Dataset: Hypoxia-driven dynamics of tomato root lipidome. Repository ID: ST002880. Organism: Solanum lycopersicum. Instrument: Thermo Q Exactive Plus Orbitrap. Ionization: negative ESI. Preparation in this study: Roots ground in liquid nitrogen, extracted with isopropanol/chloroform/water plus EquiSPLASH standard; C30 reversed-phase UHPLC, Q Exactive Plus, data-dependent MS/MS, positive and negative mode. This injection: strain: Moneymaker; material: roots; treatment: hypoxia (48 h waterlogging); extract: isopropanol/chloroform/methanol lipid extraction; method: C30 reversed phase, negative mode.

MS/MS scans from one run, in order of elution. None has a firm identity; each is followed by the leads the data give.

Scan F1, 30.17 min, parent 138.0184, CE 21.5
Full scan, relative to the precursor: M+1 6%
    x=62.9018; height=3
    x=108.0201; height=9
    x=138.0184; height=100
Likely inorganic or metal-containing ion. A better scan would help confirm this.

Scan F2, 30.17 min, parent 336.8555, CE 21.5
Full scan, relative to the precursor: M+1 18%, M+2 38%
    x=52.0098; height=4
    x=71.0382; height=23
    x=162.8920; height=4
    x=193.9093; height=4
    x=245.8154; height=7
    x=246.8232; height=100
Likely inorganic or metal-containing ion.

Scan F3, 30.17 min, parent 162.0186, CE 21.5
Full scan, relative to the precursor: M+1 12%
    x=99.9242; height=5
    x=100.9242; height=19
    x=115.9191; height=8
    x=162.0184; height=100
Likely inorganic or metal-containing ion.
